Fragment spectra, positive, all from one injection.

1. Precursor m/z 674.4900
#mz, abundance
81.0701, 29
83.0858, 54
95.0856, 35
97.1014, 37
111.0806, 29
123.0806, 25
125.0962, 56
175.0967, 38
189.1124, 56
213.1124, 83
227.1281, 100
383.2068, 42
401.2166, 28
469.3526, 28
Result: Low-mass fragments fit 97.1014 C7H13+, 95.0856 C7H11+, 83.0858 C6H11+, 81.0701 C6H9+. Formula: undetermined. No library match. tR 5.8 min.

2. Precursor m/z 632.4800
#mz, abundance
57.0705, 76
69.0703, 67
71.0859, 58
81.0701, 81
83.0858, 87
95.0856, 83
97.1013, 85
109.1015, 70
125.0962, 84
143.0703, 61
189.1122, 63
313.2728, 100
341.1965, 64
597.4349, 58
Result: Low-mass fragments fit 109.1015 C8H13+, 97.1013 C7H13+, 95.0856 C7H11+, 83.0858 C6H11+, 81.0701 C6H9+, 71.0859 C5H11+, 69.0703 C5H9+, 57.0705 C4H9+. Formula: undetermined. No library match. tR 5.9 min.

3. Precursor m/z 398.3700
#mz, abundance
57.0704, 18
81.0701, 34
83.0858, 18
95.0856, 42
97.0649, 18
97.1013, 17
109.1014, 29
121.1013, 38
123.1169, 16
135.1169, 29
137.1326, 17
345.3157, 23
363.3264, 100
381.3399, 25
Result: Low-mass fragments fit 137.1326 C10H17+, 135.1169 C10H15+, 123.1169 C9H15+, 109.1014 C8H13+, 97.1013 C7H13+, 95.0856 C7H11+, 83.0858 C6H11+, 81.0701 C6H9+, 57.0704 C4H9+. Formula: undetermined. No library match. tR 5.8 min.

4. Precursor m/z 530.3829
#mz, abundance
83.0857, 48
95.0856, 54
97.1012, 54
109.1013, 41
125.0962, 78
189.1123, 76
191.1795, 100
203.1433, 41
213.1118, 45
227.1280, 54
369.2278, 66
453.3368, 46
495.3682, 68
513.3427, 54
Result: The ion is C32H52NO5+. This scan alone may not settle the call. tR 5.8 min.
Fragment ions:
495.3682 C32H49NO3+•
453.3368 C30H45O3+ (C2H7NO2 lost)
227.1280 C12H19O4+
213.1118 C11H17O4+
203.1433 C14H19O+
191.1795 C14H23+
189.1123 C9H17O4+
109.1013 C8H13+
97.1012 C7H13+
95.0856 C7H11+
83.0857 C6H11+

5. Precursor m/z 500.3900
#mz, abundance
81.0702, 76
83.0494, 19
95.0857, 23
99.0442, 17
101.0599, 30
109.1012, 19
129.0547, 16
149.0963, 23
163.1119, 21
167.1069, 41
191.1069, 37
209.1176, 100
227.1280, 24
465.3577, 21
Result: Low-mass fragments fit 109.1012 C8H13+, 95.0857 C7H11+, 83.0494 C5H7O+, 81.0702 C6H9+. Formula: undetermined. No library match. tR 5.8 min.

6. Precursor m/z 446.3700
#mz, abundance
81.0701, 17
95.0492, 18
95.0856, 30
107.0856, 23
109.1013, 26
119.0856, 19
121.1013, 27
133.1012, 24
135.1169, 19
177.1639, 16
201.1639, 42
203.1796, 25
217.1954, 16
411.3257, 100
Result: Low-mass fragments fit 135.1169 C10H15+, 133.1012 C10H13+, 119.0856 C9H11+, 109.1013 C8H13+, 107.0856 C8H11+, 95.0856 C7H11+, 81.0701 C6H9+. Formula: undetermined. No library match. tR 5.8 min.

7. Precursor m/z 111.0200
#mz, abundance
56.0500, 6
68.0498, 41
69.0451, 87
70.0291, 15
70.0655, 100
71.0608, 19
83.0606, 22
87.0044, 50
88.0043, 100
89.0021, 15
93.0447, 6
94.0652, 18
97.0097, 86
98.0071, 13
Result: Formula: undetermined. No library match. tR 5.9 min.

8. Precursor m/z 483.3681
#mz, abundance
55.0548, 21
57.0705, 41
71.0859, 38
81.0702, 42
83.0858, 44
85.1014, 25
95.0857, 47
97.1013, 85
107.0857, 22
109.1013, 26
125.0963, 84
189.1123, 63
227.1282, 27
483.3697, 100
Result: Ion formula probably C28H51O6+. May be an in-source fragment. tR 5.8 min.
Fragment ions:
483.3697 C28H51O6+ precursor
227.1282 C12H19O4+
189.1123 C9H17O4+
109.1013 C8H13+
107.0857 C8H11+
97.1013 C7H13+
95.0857 C7H11+
85.1014 C6H13+
83.0858 C6H11+
81.0702 C6H9+
71.0859 C5H11+
57.0705 C4H9+
55.0548 C4H7+

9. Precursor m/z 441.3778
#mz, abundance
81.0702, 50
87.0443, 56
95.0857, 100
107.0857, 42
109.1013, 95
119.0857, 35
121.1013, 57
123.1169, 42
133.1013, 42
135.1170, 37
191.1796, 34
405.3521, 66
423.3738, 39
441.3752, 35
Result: Low-mass fragments fit 135.1170 C10H15+, 133.1013 C10H13+, 123.1169 C9H15+, 119.0857 C9H11+, 109.1013 C8H13+, 107.0857 C8H11+, 95.0857 C7H11+, 87.0443 C4H7O2+, 81.0702 C6H9+. Formula: undetermined. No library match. tR 5.9 min.

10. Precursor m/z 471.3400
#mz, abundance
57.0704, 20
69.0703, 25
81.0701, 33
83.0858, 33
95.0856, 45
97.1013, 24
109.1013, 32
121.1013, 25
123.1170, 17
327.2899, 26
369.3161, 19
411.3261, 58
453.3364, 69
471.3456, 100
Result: Low-mass fragments fit 123.1170 C9H15+, 109.1013 C8H13+, 97.1013 C7H13+, 95.0856 C7H11+, 83.0858 C6H11+, 81.0701 C6H9+, 69.0703 C5H9+, 57.0704 C4H9+. Formula: undetermined. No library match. tR 5.8 min.

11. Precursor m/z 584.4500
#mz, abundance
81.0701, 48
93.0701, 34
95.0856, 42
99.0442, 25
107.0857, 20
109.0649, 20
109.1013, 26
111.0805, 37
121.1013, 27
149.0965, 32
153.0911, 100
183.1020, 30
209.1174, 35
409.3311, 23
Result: Likely formula C33H58O7 ([M+NH4]+, ion C33H62NO7+). tR 5.9 min.
Fragment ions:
409.3311 C25H45O4+
209.1174 C12H17O3+
183.1020 C10H15O3+
153.0911 C9H13O2+
149.0965 C10H13O+
111.0805 C7H11O+
109.1013 C8H13+
109.0649 C7H9O+
107.0857 C8H11+
99.0442 C5H7O2+
95.0856 C7H11+
93.0701 C7H9+
81.0701 C6H9+

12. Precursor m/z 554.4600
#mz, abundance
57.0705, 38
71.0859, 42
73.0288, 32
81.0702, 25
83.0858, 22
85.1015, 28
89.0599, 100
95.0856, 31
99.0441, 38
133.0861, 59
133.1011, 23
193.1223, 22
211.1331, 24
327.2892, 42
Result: Likely formula C29H60O8 ([M+NH4]+, ion C29H64NO8+). This scan alone may not settle the call. tR 5.8 min.
Chance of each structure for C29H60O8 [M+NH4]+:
0.27 CCCCCCCCCCCCCCCOCCOCCOCCOCCOCCOCCOCCO
0.73 none of these
Fragment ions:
211.1331 C12H19O3+
193.1223 C12H17O2+
133.1011 C10H13+
99.0441 C5H7O2+
95.0856 C7H11+
85.1015 C6H13+
83.0858 C6H11+
81.0702 C6H9+
73.0288 C3H5O2+
71.0859 C5H11+
57.0705 C4H9+

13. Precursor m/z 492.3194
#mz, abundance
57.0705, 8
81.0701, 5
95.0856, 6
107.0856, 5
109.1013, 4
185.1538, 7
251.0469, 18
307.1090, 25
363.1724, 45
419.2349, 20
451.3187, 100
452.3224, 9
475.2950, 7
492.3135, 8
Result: Low-mass fragments fit 107.0856 C8H11+, 95.0856 C7H11+, 57.0705 C4H9+. Tentative formulas, best first: C30H42N3O3+ 0.13. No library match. tR 5.8 min.

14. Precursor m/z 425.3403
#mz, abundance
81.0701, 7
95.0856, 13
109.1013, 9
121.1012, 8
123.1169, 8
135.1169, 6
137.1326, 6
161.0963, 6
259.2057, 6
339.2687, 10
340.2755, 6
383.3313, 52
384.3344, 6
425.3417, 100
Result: The ion is C29H45O2+. Class: Steroids and steroid derivatives. This scan alone may not settle the call. tR 5.9 min.
Fragment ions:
425.3417 C29H45O2+ precursor
383.3313 C27H43O+ (C2H2O lost)
340.2755 C24H36O+•
339.2687 C24H35O+ (C5H10O lost)
259.2057 C18H27O+
161.0963 C11H13O+
137.1326 C10H17+
135.1169 C10H15+
123.1169 C9H15+
109.1013 C8H13+
95.0856 C7H11+
81.0701 C6H9+

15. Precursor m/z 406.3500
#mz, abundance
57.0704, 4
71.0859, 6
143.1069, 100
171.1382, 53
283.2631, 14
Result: Ion formula probably C22H48NO5+. This scan alone may not settle the call. tR 5.8 min.
Chance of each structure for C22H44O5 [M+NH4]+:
0.39 2-[2-(2-decoxyethoxy)ethoxy]ethyl hexanoate, CCCCCCCCCCOCCOCCOCCOC(=O)CCCCC
0.61 none of these
Fragment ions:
171.1382 C10H19O2+
143.1069 C8H15O2+
71.0859 C5H11+
57.0704 C4H9+

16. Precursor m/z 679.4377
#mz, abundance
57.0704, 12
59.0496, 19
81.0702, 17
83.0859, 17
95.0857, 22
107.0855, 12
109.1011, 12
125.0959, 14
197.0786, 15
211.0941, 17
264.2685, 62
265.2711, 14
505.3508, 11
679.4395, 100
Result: Ion formula probably C36H64NaO10+. tR 5.9 min.
Fragment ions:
679.4395 C36H64NaO10+ precursor
211.0941 C9H16NaO4+
197.0786 C8H14NaO4+
109.1011 C8H13+
107.0855 C8H11+
95.0857 C7H11+
83.0859 C6H11+
81.0702 C6H9+
59.0496 C3H7O+
57.0704 C4H9+

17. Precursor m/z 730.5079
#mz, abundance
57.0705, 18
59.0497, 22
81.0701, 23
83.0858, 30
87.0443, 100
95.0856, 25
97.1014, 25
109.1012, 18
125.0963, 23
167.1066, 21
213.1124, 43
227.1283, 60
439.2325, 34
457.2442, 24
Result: Ion formula probably C39H72NO11+. tR 5.8 min.
Fragment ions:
457.2442 C23H37O9+
227.1283 C12H19O4+
213.1124 C11H17O4+
167.1066 C10H15O2+
109.1012 C8H13+
97.1014 C7H13+
95.0856 C7H11+
87.0443 C4H7O2+
83.0858 C6H11+
81.0701 C6H9+
59.0497 C3H7O+
57.0705 C4H9+

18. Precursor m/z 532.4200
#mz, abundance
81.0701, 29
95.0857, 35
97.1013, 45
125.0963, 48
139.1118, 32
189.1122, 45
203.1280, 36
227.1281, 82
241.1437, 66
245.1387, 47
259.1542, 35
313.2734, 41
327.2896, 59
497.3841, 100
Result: Ion formula probably C29H58NO7+. tR 5.8 min.
Fragment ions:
497.3841 C29H53O6+ (H2O + NH3 lost)
327.2896 C20H39O3+
313.2734 C19H37O3+
259.1542 C13H23O5+
245.1387 C12H21O5+
241.1437 C13H21O4+
227.1281 C12H19O4+
203.1280 C10H19O4+
189.1122 C9H17O4+
139.1118 C9H15O+
97.1013 C7H13+
95.0857 C7H11+
81.0701 C6H9+

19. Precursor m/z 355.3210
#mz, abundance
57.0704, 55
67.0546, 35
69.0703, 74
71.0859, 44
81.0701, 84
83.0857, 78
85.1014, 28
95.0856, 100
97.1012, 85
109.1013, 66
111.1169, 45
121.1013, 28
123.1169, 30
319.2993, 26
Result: Likely formula C22H42O3 ([M+H]+, ion C22H43O3+). tR 5.8 min.
Fragment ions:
319.2993 C22H39O+ (2 H2O lost)
123.1169 C9H15+
111.1169 C8H15+
109.1013 C8H13+
97.1012 C7H13+
95.0856 C7H11+
85.1014 C6H13+
83.0857 C6H11+
81.0701 C6H9+
71.0859 C5H11+
69.0703 C5H9+
67.0546 C5H7+
57.0704 C4H9+

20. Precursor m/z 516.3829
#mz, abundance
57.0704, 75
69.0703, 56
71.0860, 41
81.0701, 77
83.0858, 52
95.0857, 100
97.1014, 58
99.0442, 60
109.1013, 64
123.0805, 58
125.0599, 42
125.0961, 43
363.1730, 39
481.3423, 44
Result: Low-mass fragments fit 109.1013 C8H13+, 97.1014 C7H13+, 95.0857 C7H11+, 83.0858 C6H11+, 81.0701 C6H9+, 71.0860 C5H11+, 69.0703 C5H9+, 57.0704 C4H9+. Formula: undetermined. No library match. tR 5.9 min.

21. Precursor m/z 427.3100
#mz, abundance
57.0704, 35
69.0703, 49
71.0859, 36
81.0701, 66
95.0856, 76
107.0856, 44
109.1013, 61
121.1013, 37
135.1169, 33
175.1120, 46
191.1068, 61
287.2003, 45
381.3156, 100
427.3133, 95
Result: Low-mass fragments fit 135.1169 C10H15+, 109.1013 C8H13+, 107.0856 C8H11+, 95.0856 C7H11+, 81.0701 C6H9+, 71.0859 C5H11+, 69.0703 C5H9+, 57.0704 C4H9+. Formula: undetermined. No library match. tR 5.7 min.

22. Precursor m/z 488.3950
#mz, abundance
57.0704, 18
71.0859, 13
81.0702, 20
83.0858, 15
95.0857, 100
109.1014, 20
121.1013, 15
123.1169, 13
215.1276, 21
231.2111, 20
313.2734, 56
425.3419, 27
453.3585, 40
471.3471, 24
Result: Ion formula probably C27H54NO6+. tR 5.9 min.
Fragment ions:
453.3585 C27H49O5+ (H2O + NH3 lost)
313.2734 C19H37O3+
231.2111 C17H27+
215.1276 C11H19O4+
123.1169 C9H15+
109.1014 C8H13+
95.0857 C7H11+
83.0858 C6H11+
81.0702 C6H9+
71.0859 C5H11+
57.0704 C4H9+

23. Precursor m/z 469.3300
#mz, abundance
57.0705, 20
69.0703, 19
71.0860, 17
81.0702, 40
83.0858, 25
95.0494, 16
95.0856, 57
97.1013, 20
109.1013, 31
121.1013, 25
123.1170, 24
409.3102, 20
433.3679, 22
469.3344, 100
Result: Neutral losses: C2H4O2 to 409.3102. Tentative formulas, best first: C30H45O4+ 0.83; C28H46NaO4+ 0.12. If C30H45O4+: main product ions: 409.3102 C28H41O2+, 123.1170 C9H15+, 109.1013 C8H13+, 97.1013 C7H13+, 95.0856 C7H11+, 95.0494 C6H7O+, 83.0858 C6H11+, 81.0702 C6H9+, 71.0860 C5H11+, 69.0703 C5H9+, 57.0705 C4H9+. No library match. tR 5.8 min.

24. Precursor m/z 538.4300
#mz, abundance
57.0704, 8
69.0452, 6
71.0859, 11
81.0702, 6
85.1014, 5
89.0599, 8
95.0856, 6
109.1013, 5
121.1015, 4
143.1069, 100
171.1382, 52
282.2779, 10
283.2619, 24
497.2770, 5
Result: Tentative formulas, best first: C32H60NO3S+ 0.62. If C32H60NO3S+: fragments: 283.2619 C18H35O2+, 282.2779 C18H36NO+, 171.1382 C10H19O2+, 143.1069 C8H15O2+, 109.1013 C8H13+, 95.0856 C7H11+, 85.1014 C6H13+, 81.0702 C6H9+, 71.0859 C5H11+, 57.0704 C4H9+. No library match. tR 5.8 min.

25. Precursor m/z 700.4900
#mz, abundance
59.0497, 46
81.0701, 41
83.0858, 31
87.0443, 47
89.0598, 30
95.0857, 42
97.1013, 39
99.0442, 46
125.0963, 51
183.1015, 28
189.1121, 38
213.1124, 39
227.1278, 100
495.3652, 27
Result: Low-mass fragments fit 97.1013 C7H13+, 95.0857 C7H11+, 89.0598 C4H9O2+, 87.0443 C4H7O2+, 83.0858 C6H11+, 81.0701 C6H9+, 59.0497 C3H7O+. Tentative formulas, best first: C36H72NNaO8P+ 0.14. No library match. tR 5.9 min.

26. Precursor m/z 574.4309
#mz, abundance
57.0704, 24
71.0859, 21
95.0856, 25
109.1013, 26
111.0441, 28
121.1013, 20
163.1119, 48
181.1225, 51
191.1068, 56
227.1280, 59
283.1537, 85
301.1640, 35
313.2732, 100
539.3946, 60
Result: Ion formula probably C31H60NO8+. tR 5.8 min.
Fragment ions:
539.3946 C31H55O7+ (H2O + NH3 lost)
313.2732 C19H37O3+
301.1640 C15H25O6+
283.1537 C15H23O5+
227.1280 C12H19O4+
191.1068 C12H15O2+
181.1225 C11H17O2+
163.1119 C11H15O+
111.0441 C6H7O2+
109.1013 C8H13+
95.0856 C7H11+
71.0859 C5H11+
57.0704 C4H9+

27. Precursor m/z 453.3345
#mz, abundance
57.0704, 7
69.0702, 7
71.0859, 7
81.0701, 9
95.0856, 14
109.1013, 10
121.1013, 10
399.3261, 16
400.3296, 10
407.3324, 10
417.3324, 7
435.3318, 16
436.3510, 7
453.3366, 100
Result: Ion formula probably C30H45O3+. tR 5.8 min.
Fragment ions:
453.3366 C30H45O3+ precursor
407.3324 C29H43O+ (CH2O2 lost)
399.3261 C27H43O2+ (C3H2O lost)
109.1013 C8H13+
95.0856 C7H11+
81.0701 C6H9+
71.0859 C5H11+
69.0702 C5H9+
57.0704 C4H9+

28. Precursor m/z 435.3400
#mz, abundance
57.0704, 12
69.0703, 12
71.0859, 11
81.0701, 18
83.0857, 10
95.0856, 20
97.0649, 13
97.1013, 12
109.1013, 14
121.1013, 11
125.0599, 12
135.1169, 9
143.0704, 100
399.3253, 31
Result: Low-mass fragments fit 135.1169 C10H15+, 109.1013 C8H13+, 97.1013 C7H13+, 95.0856 C7H11+, 83.0857 C6H11+, 81.0701 C6H9+, 71.0859 C5H11+, 69.0703 C5H9+, 57.0704 C4H9+. Formula: undetermined. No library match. tR 5.8 min.

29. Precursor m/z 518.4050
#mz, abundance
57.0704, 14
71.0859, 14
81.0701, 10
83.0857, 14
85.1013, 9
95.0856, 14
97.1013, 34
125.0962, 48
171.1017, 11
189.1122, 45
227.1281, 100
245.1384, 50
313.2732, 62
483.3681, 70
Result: Ion formula probably C28H56NO7+. tR 5.8 min.
Fragment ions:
483.3681 C28H51O6+ (H2O + NH3 lost)
313.2732 C19H37O3+
245.1384 C12H21O5+
227.1281 C12H19O4+
189.1122 C9H17O4+
171.1017 C9H15O3+
97.1013 C7H13+
95.0856 C7H11+
85.1013 C6H13+
83.0857 C6H11+
81.0701 C6H9+
71.0859 C5H11+
57.0704 C4H9+

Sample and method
Sample origin: Homo sapiens
Acquired on: Q Exactive
Sample metadata: method: C18 positive ESI, Q Exactive; clinical group: healthy; extract: ethanol-water (9:1); material: nasal cavity
Data set: Amerindians UrbanizationGradient
Tags: feces, urine, skin, urban
